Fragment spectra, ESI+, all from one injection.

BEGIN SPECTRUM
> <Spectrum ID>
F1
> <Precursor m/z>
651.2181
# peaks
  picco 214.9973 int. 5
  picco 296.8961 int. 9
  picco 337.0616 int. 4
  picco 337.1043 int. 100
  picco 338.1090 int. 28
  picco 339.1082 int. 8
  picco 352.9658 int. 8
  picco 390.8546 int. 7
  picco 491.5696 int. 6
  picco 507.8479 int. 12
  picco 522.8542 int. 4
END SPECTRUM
Best ion formula, uncertain: C36H36NaO10+. Confidence 0.83. RT = 1.6 min

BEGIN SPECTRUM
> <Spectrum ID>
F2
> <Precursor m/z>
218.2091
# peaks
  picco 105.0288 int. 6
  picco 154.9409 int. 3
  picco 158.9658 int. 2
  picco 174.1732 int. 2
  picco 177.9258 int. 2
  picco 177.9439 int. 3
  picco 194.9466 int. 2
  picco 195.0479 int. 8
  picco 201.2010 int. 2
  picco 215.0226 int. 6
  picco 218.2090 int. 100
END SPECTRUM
Best ion formula, uncertain: C12H28NO2+. This scan alone may not settle the call. RT = 2.9 min

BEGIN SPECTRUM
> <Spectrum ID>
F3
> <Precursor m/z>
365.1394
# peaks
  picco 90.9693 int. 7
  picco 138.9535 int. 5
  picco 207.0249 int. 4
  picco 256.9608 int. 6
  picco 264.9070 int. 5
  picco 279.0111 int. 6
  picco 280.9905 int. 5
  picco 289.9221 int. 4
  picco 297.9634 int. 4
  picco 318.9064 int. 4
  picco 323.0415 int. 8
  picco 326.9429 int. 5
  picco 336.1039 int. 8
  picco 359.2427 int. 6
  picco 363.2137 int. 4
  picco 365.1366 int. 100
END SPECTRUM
Composition C20H22NaO5+; not identified further. This ion alone may not settle the call. RT = 3.5 min

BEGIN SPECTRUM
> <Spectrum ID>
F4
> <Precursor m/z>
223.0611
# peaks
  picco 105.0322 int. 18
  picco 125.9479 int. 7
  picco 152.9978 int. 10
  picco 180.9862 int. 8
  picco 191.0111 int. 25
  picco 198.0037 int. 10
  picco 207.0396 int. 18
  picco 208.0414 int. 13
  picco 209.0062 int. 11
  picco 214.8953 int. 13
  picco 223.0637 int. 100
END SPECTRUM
Reads as siloxane background ion. This scan alone may not settle the call. Confidence 0.90. RT = 3.6 min

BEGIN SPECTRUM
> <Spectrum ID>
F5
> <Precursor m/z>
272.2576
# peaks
  picco 97.1072 int. 15
  picco 168.9482 int. 9
  picco 178.9968 int. 10
  picco 192.0296 int. 10
  picco 194.8412 int. 11
  picco 217.0186 int. 13
  picco 226.9156 int. 15
  picco 254.2473 int. 100 C16H32NO+ (H2O lost)
  picco 255.2491 int. 33
  picco 256.2620 int. 10
  picco 272.2585 int. 69 C16H34NO2+ (precursor)
END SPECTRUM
Composition C16H34NO2+; not identified further. This scan alone may not settle the call. Confidence 0.90. RT = 3.8 min.
Candidates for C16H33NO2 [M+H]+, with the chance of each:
  3-dehydrohexadecasphinganine, CCCCCCCCCCCCCC(=O)C(N)CO (0.11)
  other (0.89)

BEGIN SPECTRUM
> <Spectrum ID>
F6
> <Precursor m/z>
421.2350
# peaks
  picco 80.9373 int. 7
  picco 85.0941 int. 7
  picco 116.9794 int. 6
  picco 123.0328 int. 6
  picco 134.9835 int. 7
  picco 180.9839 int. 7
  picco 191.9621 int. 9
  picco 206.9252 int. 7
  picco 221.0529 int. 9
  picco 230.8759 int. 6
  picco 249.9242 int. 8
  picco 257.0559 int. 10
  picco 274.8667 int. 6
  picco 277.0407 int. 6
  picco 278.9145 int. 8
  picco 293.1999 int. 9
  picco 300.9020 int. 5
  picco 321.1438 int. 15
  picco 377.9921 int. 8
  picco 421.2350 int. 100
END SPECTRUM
[M+Na]+ of C18H39O7P; best candidate, uncertain: Tri(butoxyethyl)phosphate, CCCCOCCOP(=O)(OCCOCCCC)OCCOCCCC. RT = 4.6 min

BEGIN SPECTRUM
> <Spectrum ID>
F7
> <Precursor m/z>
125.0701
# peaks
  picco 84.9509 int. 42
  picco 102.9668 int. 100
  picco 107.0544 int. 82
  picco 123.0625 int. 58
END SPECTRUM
Best ion formula, uncertain: C6H9N2O+. RT = 4.9 min

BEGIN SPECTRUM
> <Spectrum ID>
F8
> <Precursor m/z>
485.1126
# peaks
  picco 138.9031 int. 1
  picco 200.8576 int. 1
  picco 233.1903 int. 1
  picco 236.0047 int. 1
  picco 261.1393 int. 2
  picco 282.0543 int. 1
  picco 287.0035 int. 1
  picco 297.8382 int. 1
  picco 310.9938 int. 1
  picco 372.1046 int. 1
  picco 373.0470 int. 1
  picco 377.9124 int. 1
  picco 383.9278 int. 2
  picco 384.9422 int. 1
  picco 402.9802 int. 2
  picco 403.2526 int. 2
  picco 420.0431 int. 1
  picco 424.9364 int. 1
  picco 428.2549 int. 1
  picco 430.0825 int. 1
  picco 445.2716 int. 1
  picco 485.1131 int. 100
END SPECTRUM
Composition C23H21F3N2NaO3S+; not identified further. This ion alone may not settle the call. RT = 5.1 min

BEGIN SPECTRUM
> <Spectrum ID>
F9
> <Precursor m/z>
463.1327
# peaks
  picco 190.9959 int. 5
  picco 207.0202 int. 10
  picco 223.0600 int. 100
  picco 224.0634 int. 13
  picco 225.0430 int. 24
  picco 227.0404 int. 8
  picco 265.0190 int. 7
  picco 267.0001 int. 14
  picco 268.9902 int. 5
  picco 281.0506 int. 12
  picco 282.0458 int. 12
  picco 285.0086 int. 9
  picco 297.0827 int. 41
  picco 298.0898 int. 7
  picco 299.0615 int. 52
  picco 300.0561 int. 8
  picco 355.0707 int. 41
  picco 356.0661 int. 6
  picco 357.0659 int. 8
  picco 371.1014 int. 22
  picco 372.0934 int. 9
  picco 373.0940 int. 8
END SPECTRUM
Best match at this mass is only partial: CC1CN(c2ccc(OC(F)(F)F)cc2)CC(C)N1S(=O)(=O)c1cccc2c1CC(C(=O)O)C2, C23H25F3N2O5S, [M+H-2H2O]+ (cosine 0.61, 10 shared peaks). RT = 5.1 min

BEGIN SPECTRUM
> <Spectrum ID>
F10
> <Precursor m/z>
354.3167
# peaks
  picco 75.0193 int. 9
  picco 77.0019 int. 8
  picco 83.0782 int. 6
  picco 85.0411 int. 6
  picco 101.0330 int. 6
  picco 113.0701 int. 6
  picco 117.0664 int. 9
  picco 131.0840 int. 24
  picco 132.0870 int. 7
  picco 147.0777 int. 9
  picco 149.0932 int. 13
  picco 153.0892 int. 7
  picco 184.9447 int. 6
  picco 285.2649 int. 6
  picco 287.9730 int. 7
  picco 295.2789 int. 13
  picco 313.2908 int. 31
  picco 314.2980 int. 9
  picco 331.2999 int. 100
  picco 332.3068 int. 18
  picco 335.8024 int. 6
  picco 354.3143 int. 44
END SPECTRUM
No confident match or formula. RT = 5.4 min

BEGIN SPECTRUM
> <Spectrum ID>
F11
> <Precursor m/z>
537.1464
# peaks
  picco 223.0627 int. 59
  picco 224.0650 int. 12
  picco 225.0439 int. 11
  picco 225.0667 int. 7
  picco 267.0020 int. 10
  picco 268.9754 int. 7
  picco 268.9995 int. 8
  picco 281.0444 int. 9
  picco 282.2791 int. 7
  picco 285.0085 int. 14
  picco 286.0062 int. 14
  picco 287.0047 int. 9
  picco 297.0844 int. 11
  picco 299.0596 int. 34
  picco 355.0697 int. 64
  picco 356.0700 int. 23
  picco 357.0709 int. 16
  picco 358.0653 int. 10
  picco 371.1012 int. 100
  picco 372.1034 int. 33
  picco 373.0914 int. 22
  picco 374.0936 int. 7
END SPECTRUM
Reads as siloxane background ion. Confidence 0.95. RT = 5.4 min

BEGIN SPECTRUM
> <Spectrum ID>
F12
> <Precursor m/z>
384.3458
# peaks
  picco 83.0761 int. 5
  picco 153.1218 int. 5
  picco 156.1373 int. 6 C9H18NO+
  picco 161.9625 int. 5
  picco 175.0584 int. 5
  picco 207.2382 int. 7
  picco 218.9400 int. 6
  picco 227.0452 int. 5
  picco 232.0954 int. 7
  picco 245.1919 int. 7
  picco 278.0785 int. 6
  picco 282.8947 int. 5
  picco 320.3424 int. 5
  picco 321.3205 int. 6
  picco 322.3121 int. 4 C21H40NO+ (C2H6O2 lost)
  picco 338.3388 int. 100 C22H44NO+ (CH2O2 lost)
  picco 339.3486 int. 26
  picco 382.3185 int. 5
  picco 382.4454 int. 4
END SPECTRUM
Likely formula C23H45NO3 ([M+H]+, ion C23H46NO3+). This scan alone may not settle the call. Confidence 0.74. RT = 5.5 min

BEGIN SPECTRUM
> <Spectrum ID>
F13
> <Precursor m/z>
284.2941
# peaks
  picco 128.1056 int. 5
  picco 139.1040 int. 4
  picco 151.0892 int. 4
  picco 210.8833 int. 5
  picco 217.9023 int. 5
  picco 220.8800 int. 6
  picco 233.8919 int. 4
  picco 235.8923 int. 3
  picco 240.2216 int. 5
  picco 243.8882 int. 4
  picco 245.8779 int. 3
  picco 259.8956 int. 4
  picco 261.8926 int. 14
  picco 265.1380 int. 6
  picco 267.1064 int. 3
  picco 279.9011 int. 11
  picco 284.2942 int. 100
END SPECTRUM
Best ion formula, uncertain: C18H38NO+. This scan alone may not settle the call. RT = 5.5 min

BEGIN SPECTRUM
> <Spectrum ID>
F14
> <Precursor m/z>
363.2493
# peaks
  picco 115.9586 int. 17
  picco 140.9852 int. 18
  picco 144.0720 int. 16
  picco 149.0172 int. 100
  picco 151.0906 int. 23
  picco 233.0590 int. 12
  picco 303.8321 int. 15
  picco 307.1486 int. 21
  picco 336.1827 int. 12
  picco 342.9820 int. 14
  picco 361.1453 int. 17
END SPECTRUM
Best ion formula, uncertain: C22H35O4+. This scan alone may not settle the call. Much of the strong signal is not assigned to this ion. RT = 5.6 min

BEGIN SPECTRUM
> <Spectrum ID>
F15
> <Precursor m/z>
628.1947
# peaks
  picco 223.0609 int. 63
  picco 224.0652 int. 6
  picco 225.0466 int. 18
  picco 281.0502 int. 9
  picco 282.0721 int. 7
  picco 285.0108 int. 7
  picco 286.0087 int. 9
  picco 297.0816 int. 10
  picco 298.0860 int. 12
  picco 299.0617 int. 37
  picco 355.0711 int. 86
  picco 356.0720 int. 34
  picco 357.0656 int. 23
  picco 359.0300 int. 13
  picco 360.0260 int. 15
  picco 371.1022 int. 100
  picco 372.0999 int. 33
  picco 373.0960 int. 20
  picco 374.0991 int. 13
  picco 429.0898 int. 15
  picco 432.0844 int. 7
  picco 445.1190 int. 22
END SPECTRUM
Reads as siloxane background ion. Confidence 0.95. RT = 5.7 min

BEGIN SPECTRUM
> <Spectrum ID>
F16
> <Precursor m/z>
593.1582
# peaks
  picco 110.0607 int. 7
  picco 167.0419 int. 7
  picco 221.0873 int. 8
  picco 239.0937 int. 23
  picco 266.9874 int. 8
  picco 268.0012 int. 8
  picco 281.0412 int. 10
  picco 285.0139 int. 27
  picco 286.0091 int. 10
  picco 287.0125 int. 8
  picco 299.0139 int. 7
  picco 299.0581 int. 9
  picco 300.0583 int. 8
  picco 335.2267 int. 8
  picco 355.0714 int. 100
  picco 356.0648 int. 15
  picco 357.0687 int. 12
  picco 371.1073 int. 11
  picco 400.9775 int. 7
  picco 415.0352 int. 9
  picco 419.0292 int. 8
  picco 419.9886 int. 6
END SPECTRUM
Reads as siloxane background ion. This scan alone may not settle the call. Confidence 0.93. RT = 5.7 min

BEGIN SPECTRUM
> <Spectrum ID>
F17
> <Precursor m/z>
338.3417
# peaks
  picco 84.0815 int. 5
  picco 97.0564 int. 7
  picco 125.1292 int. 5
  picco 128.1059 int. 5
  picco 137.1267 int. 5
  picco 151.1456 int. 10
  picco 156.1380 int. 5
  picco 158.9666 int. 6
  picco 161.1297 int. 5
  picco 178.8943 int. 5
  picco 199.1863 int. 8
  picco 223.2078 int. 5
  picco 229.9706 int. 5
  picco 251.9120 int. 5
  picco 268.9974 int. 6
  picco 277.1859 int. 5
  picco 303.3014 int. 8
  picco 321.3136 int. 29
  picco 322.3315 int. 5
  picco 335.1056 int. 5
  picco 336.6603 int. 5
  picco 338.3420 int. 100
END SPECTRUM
Best ion formula, uncertain: C22H44NO+. RT = 5.9 min

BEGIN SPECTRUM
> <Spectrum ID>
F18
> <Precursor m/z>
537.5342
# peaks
  picco 142.8775 int. 4
  picco 248.7868 int. 3
  picco 281.2960 int. 20 C18H37N2+
  picco 282.2787 int. 71 C18H36NO+
  picco 283.2814 int. 36
  picco 299.3037 int. 62 C18H39N2O+
  picco 299.3418 int. 4 C19H43N2+
  picco 300.3036 int. 9
  picco 318.7936 int. 5
  picco 327.3420 int. 4
  picco 336.7650 int. 3
  picco 381.8086 int. 5
  picco 382.8142 int. 4
  picco 471.7952 int. 5
  picco 478.0378 int. 4
  picco 488.7899 int. 4
  picco 489.8141 int. 15
  picco 490.8037 int. 9
  picco 497.1055 int. 4
  picco 507.8127 int. 8
  picco 535.3568 int. 6
  picco 537.5369 int. 100 C34H69N2O2+ (precursor)
END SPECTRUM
Tentatively N-[2-(hexadecanoylamino)ethyl]hexadecanamide, CCCCCCCCCCCCCCCC(=O)NCCNC(=O)CCCCCCCCCCCCCCC or a related isomer (C34H68N2O2, [M+H]+). Likely class: Fatty Acyls. This scan alone may not settle the call. Confidence 0.62. RT = 6.0 min.
Candidates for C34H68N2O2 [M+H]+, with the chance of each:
  N-[2-(hexadecanoylamino)ethyl]hexadecanamide, CCCCCCCCCCCCCCCC(=O)NCCNC(=O)CCCCCCCCCCCCCCC (0.62)
  other (0.38)

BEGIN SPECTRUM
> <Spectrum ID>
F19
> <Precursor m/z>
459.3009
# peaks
  picco 192.9936 int. 7
  picco 231.1753 int. 5
  picco 235.0198 int. 7
  picco 235.0514 int. 18
  picco 236.0401 int. 6
  picco 236.0589 int. 9
  picco 261.1308 int. 8
  picco 283.8853 int. 8
  picco 291.1115 int. 34 C16H20O3P+
  picco 347.1735 int. 100 C20H28O3P+
  picco 348.1806 int. 22
  picco 349.1877 int. 9 C20H30O3P+
  picco 349.2661 int. 8
  picco 378.7344 int. 6
  picco 403.1546 int. 10
  picco 403.2385 int. 53 C24H36O3P+ (C4H8 lost)
  picco 404.2398 int. 11
  picco 422.7319 int. 6
  picco 426.3422 int. 8
  picco 438.4032 int. 8
  picco 457.3087 int. 8
  picco 459.2972 int. 35 C28H44O3P+ (precursor)
END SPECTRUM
[M+H]+ of C28H43O3P; best candidate, uncertain: bis(2,4-ditert-butylphenyl) hydrogen phosphite, CC(C)(C)c1ccc(OP(O)Oc2ccc(C(C)(C)C)cc2C(C)(C)C)c(C(C)(C)C)c1. Confidence 0.50. RT = 6.0 min.
Candidates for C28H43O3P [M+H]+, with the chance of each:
  bis(2,4-ditert-butylphenyl) hydrogen phosphite, CC(C)(C)c1ccc(OP(O)Oc2ccc(C(C)(C)C)cc2C(C)(C)C)c(C(C)(C)C)c1 (0.50)
  bis(2,6-ditert-butylphenyl) hydrogen phosphite, CC(C)(C)c1cccc(C(C)(C)C)c1OP(O)Oc1c(C(C)(C)C)cccc1C(C)(C)C (0.03)
  other (0.47)

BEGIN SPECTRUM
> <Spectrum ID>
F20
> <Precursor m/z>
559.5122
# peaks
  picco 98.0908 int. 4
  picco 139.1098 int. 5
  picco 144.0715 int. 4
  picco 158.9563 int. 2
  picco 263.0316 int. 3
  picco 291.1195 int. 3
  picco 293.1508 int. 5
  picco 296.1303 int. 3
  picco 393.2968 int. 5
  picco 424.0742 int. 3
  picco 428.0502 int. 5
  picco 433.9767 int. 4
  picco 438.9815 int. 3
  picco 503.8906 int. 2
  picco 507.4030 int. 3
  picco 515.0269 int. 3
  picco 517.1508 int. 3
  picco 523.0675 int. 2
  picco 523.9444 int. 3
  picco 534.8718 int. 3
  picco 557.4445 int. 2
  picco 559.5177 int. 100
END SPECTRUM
Best ion formula, uncertain: C34H68N2NaO2+. This ion alone may not settle the call. RT = 6.0 min

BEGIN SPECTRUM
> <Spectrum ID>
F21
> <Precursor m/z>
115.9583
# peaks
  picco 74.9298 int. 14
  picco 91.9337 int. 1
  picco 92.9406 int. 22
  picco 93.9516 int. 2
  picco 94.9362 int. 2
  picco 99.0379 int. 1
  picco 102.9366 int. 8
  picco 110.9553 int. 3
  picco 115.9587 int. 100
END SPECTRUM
Reads as inorganic or metal-containing ion. Confidence 0.80. RT = 6.0 min

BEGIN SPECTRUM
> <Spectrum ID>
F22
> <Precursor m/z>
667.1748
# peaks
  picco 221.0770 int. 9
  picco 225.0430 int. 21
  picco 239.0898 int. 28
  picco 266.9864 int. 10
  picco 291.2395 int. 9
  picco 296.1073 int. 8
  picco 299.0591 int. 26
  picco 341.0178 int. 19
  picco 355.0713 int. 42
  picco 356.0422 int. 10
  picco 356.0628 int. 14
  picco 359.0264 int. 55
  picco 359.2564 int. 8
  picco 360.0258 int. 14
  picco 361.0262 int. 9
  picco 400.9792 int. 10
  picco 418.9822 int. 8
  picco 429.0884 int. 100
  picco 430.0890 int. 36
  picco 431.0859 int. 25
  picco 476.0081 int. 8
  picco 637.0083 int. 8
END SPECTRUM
Reads as siloxane background ion. Confidence 0.95. RT = 6.1 min

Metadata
Instrument: maXis
Run type: blank
Project: DrugMetabolism
